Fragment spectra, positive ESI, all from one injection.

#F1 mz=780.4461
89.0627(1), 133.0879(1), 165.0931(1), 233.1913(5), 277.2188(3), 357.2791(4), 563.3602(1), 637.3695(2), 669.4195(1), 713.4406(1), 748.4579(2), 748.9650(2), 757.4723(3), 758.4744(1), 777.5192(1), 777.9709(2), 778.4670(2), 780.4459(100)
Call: Low-mass fragments fit 165.0931 C10H13O2+, 133.0879 C6H13O3+. Often a marker: 133.0879 (polyethylene glycol unit); isomers are possible. It comes off at 8.8 min.

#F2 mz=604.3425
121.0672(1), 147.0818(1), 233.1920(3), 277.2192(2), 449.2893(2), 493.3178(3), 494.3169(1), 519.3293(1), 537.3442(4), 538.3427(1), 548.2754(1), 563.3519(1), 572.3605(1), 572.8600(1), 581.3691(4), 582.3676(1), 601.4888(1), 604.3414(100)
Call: Unknown. It comes off at 9.0 min.

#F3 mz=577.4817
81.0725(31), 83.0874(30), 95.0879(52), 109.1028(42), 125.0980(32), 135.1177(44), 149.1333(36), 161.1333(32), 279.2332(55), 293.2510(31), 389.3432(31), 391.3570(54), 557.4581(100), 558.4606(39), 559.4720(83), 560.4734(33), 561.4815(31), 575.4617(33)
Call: Precursor loses H2O to 559.4720. Ranked ion formulas (unconfirmed): C31H65N2O7+ (60% of fragment height); C34H66NaO5+ (59% of fragment height). If right, neutral C31H64N2O7, [M+H]+. Assuming C31H65N2O7+: fragment formulas: 559.4720 C31H63N2O6+, 391.3570 C21H47N2O4+, 293.2510 C19H33O2+, 279.2332 C18H31O2+, 161.1333 C12H17+, 149.1333 C11H17+, 135.1177 C10H15+, 125.0980 C8H13O+, 109.1028 C8H13+. It comes off at 9.3 min.

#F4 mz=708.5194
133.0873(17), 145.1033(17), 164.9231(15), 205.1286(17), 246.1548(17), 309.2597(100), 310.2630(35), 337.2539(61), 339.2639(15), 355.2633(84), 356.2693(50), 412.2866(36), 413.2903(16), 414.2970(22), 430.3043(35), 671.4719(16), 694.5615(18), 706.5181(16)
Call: Low-mass fragments fit 145.1033 C11H13+, 133.0873 C6H13O3+. Often a marker: 133.0873 (polyethylene glycol unit); isomers are possible. It comes off at 9.3 min.

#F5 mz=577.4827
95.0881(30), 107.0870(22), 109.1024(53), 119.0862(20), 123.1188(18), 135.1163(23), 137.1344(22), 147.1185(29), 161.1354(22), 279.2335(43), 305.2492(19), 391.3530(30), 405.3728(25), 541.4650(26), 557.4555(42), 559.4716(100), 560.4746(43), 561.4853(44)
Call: Precursor loses 2 H2O to 541.4650. Low-mass fragments fit 147.1185 C11H15+, 137.1344 C10H17+, 123.1188 C9H15+, 119.0862 C9H11+, 109.1024 C8H13+, 107.0870 C8H11+. Ranked ion formulas (unconfirmed): C31H65N2O7+ (76% of fragment height). It comes off at 9.4 min.

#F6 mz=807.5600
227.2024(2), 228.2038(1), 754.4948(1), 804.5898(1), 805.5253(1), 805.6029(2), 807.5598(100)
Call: Composition C44H80NaO11+; not identified further. Another ion of the same compound would help confirm this. It comes off at 9.4 min.

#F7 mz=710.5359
147.1179(5) <C11H15+>, 149.1335(6) <C11H17+>, 158.0829(10) <C7H12NO3+>, 161.1333(5) <C12H17+>, 201.1654(8) <C15H21+>, 211.1476(5), 215.1805(9) <C16H23+>, 229.1614(8) <C16H21O+>, 318.2079(6) <C19H28NO3+>, 321.2581(13) <C24H33+>, 339.2698(35) <C24H35O+>, 340.2734(10), 414.3000(100), 415.3042(30), 416.3086(7), 677.4720(8), 707.5001(4), 708.1655(7)
Call: Ion formula probably C44H72NO6+. It comes off at 9.5 min.
Structure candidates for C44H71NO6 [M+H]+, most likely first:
CCC=CCC=CCC=CCCCCCCCC(=O)OC1CCC2(C)C(CCC3C2CC(O)C2(C)C(C(C)CCC(=O)NCC(=O)O)CCC32)C1, p=0.15
something else, p=0.85

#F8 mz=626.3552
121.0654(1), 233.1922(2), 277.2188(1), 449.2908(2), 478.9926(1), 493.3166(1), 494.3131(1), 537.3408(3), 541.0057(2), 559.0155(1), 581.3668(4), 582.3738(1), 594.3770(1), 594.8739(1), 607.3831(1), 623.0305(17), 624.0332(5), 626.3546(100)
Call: Ion formula probably C32H52NO11+. This scan alone may not settle the call. It comes off at 9.0 min.

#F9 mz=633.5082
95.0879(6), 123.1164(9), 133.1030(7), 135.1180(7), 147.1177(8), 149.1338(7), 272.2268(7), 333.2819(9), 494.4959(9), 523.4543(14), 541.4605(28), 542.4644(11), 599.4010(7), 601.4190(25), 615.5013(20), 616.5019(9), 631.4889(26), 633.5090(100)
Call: Precursor loses H2O to 615.5013. Low-mass fragments fit 149.1338 C11H17+, 147.1177 C11H15+, 135.1180 C10H15+, 133.1030 C10H13+. It comes off at 9.4 min.

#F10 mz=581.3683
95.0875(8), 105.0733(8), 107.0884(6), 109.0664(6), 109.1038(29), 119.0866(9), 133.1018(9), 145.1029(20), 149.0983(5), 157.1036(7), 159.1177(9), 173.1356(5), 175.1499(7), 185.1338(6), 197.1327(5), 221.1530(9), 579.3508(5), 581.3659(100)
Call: Low-mass fragments fit 159.1177 C12H15+, 149.0983 C10H13O+, 145.1029 C11H13+, 133.1018 C10H13+, 119.0866 C9H11+, 109.0664 C7H9O+. It comes off at 8.6 min.

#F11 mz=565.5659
133.1026(2), 145.1025(2), 164.9209(2), 264.2678(7), 265.2728(2), 281.2971(13) <C18H37N2+>, 282.2807(97) <C18H36NO+>, 283.2837(26), 284.2911(3), 299.3072(20) <C18H39N2O+>, 300.3102(6), 309.3257(19), 310.3127(100) <C20H40NO+>, 311.3156(18), 312.3192(4), 327.3359(24), 328.3415(4), 565.5641(10)
Call: Ion formula probably C36H73N2O2+. The call may need more than this one scan. It comes off at 9.5 min.
Structure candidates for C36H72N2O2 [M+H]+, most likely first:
N-[2-(hexadecanoylamino)ethyl]octadecanamide, CCCCCCCCCCCCCCCCCC(=O)NCCNC(=O)CCCCCCCCCCCCCCC, p=0.08
CCCCCCCCCCCCCCCC(=O)NCCN(CC)C(=O)CCCCCCCCCCCCCCC (in silico), p=0.04
something else, p=0.88

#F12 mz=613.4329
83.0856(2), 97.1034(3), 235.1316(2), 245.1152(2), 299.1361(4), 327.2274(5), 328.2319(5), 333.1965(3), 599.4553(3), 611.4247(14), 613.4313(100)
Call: Ion formula probably C32H62NaO9+. Another ion of the same compound would help confirm this. It comes off at 8.4 min.

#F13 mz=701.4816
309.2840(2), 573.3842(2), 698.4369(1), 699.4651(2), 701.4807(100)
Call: Ion formula probably C36H70NaO11+. Another ion of the same compound would help confirm this. It comes off at 8.3 min.

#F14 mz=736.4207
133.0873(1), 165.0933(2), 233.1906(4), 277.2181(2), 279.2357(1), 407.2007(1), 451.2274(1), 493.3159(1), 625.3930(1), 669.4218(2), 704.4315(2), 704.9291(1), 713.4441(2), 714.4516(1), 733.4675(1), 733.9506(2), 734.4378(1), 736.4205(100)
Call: Low-mass fragments fit 165.0933 C10H13O2+, 133.0873 C6H13O3+. Often a marker: 133.0873 (polyethylene glycol unit); isomers are possible. It comes off at 8.8 min.

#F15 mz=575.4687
95.0862(34) <C7H11+>, 107.0868(24) <C8H11+>, 109.1020(39) <C8H13+>, 121.1029(36) <C9H13+>, 123.1180(21) <C9H15+>, 135.1177(32) <C10H15+>, 137.1336(26) <C10H17+>, 149.1324(23), 173.1344(21) <C13H17+>, 209.1541(24) <C13H21O2+>, 279.2339(100) <C18H31O2+>, 441.3681(20), 461.3637(21) <C29H49O4+>, 539.4448(26), 555.4433(29), 557.4559(53), 559.4701(27), 573.4501(27)
Call: Ion formula probably C36H63O5+. This scan alone may not settle the call. It comes off at 8.9 min.

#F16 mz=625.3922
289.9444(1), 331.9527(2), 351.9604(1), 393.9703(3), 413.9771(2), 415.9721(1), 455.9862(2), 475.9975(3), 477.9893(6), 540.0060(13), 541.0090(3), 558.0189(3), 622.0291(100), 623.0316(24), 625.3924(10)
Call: Ion formula probably C34H57O10+. The call may need more than this one scan. Much of the strong signal is not assigned to this ion. It comes off at 8.7 min.

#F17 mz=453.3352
187.0375(100) <C9H8NaO3+>, 188.0410(13), 205.0491(4), 450.2907(13), 451.3075(6), 453.3331(11) <C28H46NaO3+ (precursor)>
Call: Ion formula probably C28H46NaO3+. It comes off at 9.5 min.
Structure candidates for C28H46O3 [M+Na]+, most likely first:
Cc1c(O)cc2c(c1C=O)OC(C)(CCCC(C)CCCC(C)CCCC(C)C)CC2, p=0.11
Cc1cc(O)c(C=O)c2c1OC(C)(CCCC(C)CCCC(C)CCCC(C)C)CC2, p=0.10
CC(=O)c1c(O)ccc2c1OC(C)(CCCC(C)CCCC(C)CCCC(C)C)CC2, p=0.06
CC(=O)c1cc2c(cc1O)OC(C)(CCCC(C)CCCC(C)CCCC(C)C)CC2, p=0.04
something else, p=0.69

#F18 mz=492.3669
80.9499(7), 292.1898(84) <C15H27NNaO3+>, 293.1921(18), 363.1649(6), 421.3312(19) <C24H46NaO4+>, 492.3660(100) <C27H51NNaO5+ (precursor)>
Call: Ion C27H51NNaO5+, likely [M+Na]+ of C27H51NO5; structure open. Likely class: Carboxylic acids and derivatives. It comes off at 8.5 min.

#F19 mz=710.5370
158.0820(7) <C7H12NO3+>, 161.1350(6), 175.1474(7), 201.1634(11), 211.1485(5) <C16H19+>, 215.1797(8) <C16H23+>, 229.1589(7) <C16H21O+>, 321.2586(13) <C24H33+>, 339.2693(28) <C24H35O+>, 340.2721(7), 412.2865(6) <C26H38NO3+>, 414.3009(100), 415.3039(31), 677.4789(10), 707.1692(6), 707.5067(12), 708.1714(7), 708.5021(6)
Call: Ion formula probably C44H72NO6+. It comes off at 9.5 min.

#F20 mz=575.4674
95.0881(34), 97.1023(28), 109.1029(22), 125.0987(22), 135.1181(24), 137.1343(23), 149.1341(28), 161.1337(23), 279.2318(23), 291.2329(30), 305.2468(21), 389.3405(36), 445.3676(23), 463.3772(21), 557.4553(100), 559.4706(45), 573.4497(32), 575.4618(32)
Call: Low-mass fragments fit 161.1337 C12H17+, 149.1341 C11H17+, 137.1343 C10H17+, 135.1181 C10H15+, 109.1029 C8H13+, 97.1023 C7H13+. Ranked ion formulas (unconfirmed): C31H63N2O7+ (86% of fragment height); C34H64NaO5+ (82% of fragment height). It comes off at 9.2 min.

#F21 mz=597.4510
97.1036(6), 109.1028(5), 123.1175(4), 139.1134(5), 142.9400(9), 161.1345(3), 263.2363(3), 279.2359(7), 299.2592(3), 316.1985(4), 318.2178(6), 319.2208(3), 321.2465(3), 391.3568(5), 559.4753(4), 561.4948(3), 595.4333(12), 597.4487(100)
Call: Low-mass fragments fit 161.1345 C12H17+, 139.1134 C9H15O+, 123.1175 C9H15+, 109.1028 C8H13+. It comes off at 9.2 min.

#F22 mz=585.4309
109.1026(100) <C8H13+>, 119.0868(19) <C9H11+>, 121.1025(16) <C9H13+>, 133.1025(19) <C10H13+>, 135.1186(13) <C10H15+>, 145.1019(28) <C11H13+>, 147.1181(9) <C11H15+>, 157.1022(20) <C12H13+>, 159.1186(20) <C12H15+>, 171.1189(12) <C13H15+>, 173.1341(17) <C13H17+>, 175.1496(18) <C13H19+>, 183.1178(10) <C14H15+>, 187.1492(11) <C14H19+>, 197.1324(15), 201.1651(10) <C15H21+>, 209.1336(13) <C16H17+>, 221.1552(27) <C14H21O2+>
Call: Ion C40H57O3+, likely [M+H]+ of C40H56O3; structure open. It comes off at 8.5 min.
Structure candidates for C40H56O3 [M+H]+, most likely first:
Antheraxanthin, CC(C=CC=C(C)C=CC1=C(C)CC(O)CC1(C)C)=CC=CC=C(C)C=CC=C(C)C=CC12OC1(C)CC(O)CC2(C)C, p=0.24
capsanthin, CC(C=CC=C(C)C=CC(=O)C1(C)CC(O)CC1(C)C)=CC=CC=C(C)C=CC=C(C)C=CC1=C(C)CC(O)CC1(C)C, p=0.21
CC(=O)CCCC(C)(C)C(=O)C=CC(C)=CC=CC(C)=CC=CC=C(C)C=CC=C(C)C=CC12OC1(C)CCCC2(C)C, p=0.04
something else, p=0.51

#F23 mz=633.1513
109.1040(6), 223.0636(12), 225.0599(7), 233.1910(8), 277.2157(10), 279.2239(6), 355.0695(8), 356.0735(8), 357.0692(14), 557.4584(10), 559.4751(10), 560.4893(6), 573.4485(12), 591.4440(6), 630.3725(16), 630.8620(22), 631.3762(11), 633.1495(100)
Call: Reads as siloxane background ion. This scan alone may not settle the call. It comes off at 8.9 min.

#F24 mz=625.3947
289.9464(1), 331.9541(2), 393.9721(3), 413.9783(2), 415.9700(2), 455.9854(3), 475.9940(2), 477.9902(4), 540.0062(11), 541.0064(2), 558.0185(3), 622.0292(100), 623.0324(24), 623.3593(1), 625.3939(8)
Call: Ion formula probably C34H57O10+. The call may need more than this one scan. Much of the strong signal is not assigned to this ion. It comes off at 8.6 min.

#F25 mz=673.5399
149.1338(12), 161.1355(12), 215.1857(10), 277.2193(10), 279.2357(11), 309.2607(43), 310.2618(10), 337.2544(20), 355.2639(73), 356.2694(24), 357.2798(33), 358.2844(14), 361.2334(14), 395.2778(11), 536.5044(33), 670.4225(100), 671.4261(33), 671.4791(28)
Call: Ion formula probably C42H73O6+. This scan alone may not settle the call. It comes off at 9.4 min.

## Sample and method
Sample origin: Homo sapiens
MS platform: maXis
Preparation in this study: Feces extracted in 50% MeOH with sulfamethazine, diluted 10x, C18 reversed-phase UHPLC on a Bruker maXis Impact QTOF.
Run details: clinical group: HIV infection with opioid and methamphetamine addiction; material: feces; extract: 50% methanol; treatment: with buffer; method: C18 RP-UHPLC, Bruker maXis Impact
Project: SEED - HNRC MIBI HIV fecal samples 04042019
